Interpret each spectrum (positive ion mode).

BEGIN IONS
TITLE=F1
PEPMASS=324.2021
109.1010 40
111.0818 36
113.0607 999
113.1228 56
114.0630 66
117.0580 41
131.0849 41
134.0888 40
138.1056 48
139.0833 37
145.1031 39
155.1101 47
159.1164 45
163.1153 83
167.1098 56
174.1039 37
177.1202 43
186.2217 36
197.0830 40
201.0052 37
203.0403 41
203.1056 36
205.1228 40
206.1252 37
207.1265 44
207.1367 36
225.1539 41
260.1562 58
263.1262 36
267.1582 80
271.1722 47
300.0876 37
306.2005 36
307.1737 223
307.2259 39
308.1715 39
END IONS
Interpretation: Ion formula probably C14H30NO7+. The call may need more than this one scan. Confidence 0.72. tR 3.2 min.
Peak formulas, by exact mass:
  m/z 307.1737 C14H27O7+ loss of NH3
  m/z 159.1164 C12H15+
  m/z 131.0849 C10H11+
  m/z 113.0607 C6H9O2+

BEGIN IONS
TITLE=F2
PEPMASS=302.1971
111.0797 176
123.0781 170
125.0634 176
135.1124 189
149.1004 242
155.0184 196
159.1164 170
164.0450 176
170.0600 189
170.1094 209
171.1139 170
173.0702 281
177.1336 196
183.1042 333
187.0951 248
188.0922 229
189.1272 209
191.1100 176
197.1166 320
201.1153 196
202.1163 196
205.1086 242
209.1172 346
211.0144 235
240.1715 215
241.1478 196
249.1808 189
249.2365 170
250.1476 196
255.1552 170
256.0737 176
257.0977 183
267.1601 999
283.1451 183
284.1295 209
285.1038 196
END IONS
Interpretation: The ion is C15H28NO5+. This scan alone may not settle the call. Confidence 0.91. tR 3.2 min.
Peak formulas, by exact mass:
  m/z 267.1601 C15H23O4+ loss of H2O + NH3
  m/z 209.1172 C12H17O3+ loss of C3H11NO2
  m/z 205.1086 C9H17O5+ loss of C6H11N
  m/z 197.1166 C11H17O3+
  m/z 189.1272 C13H17O+
  m/z 188.0922 C8H14NO4+
  m/z 187.0951 C9H15O4+
  m/z 159.1164 C12H15+
  m/z 111.0797 C7H11O+

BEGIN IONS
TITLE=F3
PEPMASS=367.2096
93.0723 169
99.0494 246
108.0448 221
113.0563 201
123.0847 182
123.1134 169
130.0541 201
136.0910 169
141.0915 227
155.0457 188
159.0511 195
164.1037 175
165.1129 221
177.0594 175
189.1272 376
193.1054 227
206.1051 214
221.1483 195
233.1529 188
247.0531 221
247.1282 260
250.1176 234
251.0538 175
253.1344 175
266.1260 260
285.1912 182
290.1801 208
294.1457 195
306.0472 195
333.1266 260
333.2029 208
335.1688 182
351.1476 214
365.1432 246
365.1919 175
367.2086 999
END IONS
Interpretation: Ion formula probably C18H32NaO6+. Another ion of the same compound would help confirm this. tR 3.2 min.

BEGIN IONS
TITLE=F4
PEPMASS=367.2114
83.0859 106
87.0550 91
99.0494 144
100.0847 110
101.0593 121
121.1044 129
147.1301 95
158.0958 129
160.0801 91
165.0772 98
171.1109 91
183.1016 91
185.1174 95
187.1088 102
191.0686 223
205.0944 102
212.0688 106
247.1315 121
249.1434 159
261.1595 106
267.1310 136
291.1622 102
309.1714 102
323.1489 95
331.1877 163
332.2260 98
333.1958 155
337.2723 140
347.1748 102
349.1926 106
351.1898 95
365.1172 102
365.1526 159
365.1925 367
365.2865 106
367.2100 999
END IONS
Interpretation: Small ions: 87.0550 C3H7N2O+, 83.0859 C6H11+. tR 3.2 min.

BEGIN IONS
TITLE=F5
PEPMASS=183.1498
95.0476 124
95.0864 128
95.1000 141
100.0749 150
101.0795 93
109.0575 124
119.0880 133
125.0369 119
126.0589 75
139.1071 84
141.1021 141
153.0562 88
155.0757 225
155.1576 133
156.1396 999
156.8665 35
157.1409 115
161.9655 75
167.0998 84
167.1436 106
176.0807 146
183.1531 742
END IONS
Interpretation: Mass differences fit HCN to 156.1396, C3H6 to 141.1021. Small ions: 95.0864 C7H11+. Ranked ion formulas (unconfirmed): C10H19N2O+ 0.17. tR 3.2 min.

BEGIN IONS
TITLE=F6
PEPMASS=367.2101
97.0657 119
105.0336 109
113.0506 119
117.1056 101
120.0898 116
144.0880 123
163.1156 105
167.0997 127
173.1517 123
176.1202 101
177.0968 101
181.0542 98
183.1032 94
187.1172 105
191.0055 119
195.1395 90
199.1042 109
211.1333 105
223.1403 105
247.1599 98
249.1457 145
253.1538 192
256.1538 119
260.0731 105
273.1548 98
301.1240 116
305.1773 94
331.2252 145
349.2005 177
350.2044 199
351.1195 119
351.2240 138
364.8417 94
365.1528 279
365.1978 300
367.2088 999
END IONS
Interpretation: The ion is C18H32NaO6+. Another ion of the same compound would help confirm this. tR 3.3 min.

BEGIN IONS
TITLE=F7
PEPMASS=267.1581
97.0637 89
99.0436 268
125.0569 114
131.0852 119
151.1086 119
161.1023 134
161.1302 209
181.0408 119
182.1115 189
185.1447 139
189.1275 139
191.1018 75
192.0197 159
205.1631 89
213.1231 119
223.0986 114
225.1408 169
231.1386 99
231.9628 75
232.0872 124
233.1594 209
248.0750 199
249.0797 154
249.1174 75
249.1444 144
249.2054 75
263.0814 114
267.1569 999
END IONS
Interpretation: Ion formula probably C15H23O4+. tR 3.3 min.

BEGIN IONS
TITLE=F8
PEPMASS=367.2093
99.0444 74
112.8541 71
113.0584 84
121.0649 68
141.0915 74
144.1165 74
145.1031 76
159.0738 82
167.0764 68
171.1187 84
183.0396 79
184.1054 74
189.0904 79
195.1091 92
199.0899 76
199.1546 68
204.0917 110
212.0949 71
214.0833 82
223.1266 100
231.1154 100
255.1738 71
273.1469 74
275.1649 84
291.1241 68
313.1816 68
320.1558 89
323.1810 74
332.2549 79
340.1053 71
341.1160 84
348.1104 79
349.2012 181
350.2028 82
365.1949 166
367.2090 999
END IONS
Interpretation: Ion formula probably C18H32NaO6+. Another ion of the same compound would help confirm this. tR 3.3 min.

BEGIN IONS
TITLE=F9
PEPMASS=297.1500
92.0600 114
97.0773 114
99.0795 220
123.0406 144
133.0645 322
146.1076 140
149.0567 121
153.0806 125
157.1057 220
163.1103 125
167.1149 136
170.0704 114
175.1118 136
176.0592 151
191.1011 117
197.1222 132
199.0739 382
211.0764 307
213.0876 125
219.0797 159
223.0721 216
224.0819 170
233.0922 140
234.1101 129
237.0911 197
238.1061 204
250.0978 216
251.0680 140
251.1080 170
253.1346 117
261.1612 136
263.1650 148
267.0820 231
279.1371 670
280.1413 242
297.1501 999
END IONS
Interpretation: Ion formula probably C19H21O3+. tR 3.3 min.

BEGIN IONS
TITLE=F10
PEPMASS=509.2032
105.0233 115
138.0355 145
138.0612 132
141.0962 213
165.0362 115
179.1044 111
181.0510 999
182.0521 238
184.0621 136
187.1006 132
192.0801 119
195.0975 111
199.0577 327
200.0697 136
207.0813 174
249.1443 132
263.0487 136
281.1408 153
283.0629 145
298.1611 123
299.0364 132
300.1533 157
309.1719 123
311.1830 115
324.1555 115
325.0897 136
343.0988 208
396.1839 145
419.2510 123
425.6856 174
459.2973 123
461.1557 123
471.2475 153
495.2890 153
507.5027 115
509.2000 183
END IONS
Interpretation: Ion formula probably C25H33O11+. This scan alone may not settle the call. tR 3.3 min.

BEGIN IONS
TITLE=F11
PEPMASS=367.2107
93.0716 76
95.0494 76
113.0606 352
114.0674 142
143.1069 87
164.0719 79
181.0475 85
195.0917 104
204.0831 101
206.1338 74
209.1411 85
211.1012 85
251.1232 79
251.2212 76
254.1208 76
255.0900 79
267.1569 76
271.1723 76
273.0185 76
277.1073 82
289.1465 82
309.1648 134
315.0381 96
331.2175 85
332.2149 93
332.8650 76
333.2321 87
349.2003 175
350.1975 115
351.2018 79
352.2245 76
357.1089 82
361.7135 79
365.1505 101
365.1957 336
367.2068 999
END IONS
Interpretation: Ion formula probably C18H32NaO6+. Another ion of the same compound would help confirm this. tR 3.3 min.

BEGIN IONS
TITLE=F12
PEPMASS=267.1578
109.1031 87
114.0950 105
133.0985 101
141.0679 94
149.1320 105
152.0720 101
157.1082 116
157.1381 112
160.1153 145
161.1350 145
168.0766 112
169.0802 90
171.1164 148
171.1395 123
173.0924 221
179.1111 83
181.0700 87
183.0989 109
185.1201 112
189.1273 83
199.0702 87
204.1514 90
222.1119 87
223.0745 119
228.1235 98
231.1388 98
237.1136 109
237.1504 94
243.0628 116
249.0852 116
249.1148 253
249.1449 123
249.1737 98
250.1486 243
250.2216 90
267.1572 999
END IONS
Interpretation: Ion formula probably C15H23O4+. tR 3.3 min.

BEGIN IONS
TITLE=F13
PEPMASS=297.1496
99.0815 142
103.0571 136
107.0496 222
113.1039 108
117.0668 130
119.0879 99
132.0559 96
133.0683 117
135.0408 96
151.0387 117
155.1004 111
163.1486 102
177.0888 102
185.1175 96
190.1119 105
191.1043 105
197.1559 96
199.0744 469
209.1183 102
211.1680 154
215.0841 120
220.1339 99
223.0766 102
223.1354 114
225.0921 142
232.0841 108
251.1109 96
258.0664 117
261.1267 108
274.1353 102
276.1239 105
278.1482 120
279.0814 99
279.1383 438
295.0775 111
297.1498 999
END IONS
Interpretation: Ion formula probably C19H21O3+. tR 3.3 min.

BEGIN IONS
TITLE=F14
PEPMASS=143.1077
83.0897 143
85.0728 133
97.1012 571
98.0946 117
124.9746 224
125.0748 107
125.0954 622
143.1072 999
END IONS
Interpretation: Likely formula C8H14O2 ([M+H]+, ion C8H15O2+). This scan alone may not settle the call. Confidence 0.89. tR 3.4 min.
Candidates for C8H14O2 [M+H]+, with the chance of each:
  39% CCCC1CCCC(=O)O1
  4% 4-butyl-2-methylidene-1,3-dioxolane, C=C1OCC(CCCC)O1
  4% 6,7-dimethyloxepan-2-one, CC1CCCC(=O)OC1C
  4% gamma-Octanolactone, CCCCC1CCC(=O)O1
  49% none of these
Peak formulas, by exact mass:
  m/z 143.1072 C8H15O2+ precursor
  m/z 125.0954 C8H13O+ loss of H2O
  m/z 97.1012 C7H13+ loss of CH2O2

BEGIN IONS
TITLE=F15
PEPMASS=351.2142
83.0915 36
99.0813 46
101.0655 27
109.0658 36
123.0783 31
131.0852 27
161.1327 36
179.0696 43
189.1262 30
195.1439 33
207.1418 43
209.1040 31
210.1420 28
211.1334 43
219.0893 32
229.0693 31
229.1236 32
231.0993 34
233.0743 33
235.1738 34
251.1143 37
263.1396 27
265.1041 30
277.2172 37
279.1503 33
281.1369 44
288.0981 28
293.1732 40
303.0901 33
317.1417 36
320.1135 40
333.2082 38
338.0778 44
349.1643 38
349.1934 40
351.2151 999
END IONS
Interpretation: Ion formula probably C20H31O5+. This scan alone may not settle the call. tR 3.4 min.

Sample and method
Instrument: maXis
Sample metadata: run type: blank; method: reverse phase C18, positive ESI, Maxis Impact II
Dataset: Lululemon clothes study
Accession: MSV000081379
